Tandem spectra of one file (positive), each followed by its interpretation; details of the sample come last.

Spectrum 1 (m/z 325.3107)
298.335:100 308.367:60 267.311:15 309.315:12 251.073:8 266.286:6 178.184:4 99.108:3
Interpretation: Ion formula C21H41O2+; adduct and structure open. A better scan would help confirm this. Some main peaks are unassigned, so the spectrum may be mixed. tR 1531 s.

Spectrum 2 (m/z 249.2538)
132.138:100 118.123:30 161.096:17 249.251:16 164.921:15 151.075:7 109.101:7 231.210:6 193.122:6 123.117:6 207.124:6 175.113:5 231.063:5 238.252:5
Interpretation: By mass alone: 132.138 C7H18NO+, 118.123 C6H16NO+. tR 1531 s.

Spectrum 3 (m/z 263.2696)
132.138:100[C7H18NO+ (loss of C7H17NO)]
Interpretation: Ion formula probably C14H35N2O2+. Confidence 0.74. tR 1533 s.

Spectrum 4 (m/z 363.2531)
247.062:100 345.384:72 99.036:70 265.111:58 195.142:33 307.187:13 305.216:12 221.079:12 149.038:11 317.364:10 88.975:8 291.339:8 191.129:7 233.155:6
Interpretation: Ion formula C22H35O4+; adduct and structure open. A better scan would help confirm this. Some main peaks are unassigned, so the spectrum may be mixed. tR 1544 s.

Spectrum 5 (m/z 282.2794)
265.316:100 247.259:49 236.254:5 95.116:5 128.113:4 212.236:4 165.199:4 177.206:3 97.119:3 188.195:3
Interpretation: Ion formula probably C18H36NO+. Some main peaks are unassigned, so the spectrum may be mixed. tR 1545 s.

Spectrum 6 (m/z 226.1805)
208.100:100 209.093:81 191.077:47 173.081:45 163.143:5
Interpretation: Ion formula C13H24NO2+; adduct and structure open. A better scan would help confirm this. Some main peaks are unassigned, so the spectrum may be mixed. tR 1555 s.

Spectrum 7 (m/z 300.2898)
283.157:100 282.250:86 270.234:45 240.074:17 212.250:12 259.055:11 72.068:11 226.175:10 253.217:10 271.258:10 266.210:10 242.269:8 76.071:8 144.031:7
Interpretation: Ion formula probably C18H38NO2+. Some main peaks are unassigned, so the spectrum may be mixed. tR 1559 s.

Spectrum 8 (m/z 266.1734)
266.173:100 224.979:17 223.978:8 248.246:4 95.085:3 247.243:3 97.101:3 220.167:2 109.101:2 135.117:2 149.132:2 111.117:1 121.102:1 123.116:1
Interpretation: Ion formula probably C13H25NNaO3+. Another ion of the same compound would help confirm this. tR 1567 s.

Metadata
Source: Homo sapiens
Instrument: LTQ Orbitrap Velos
Study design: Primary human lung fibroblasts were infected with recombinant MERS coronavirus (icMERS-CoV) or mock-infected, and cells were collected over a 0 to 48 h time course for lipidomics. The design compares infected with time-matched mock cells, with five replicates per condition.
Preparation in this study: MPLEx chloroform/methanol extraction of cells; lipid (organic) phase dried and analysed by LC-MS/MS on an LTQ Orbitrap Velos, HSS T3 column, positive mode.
Run details: material: primary lung fibroblasts; treatment: mock infection (no virus); method: lipidomics LC-MS/MS, positive mode, HSS T3, LTQ Orbitrap Velos; time: 0 h
Title: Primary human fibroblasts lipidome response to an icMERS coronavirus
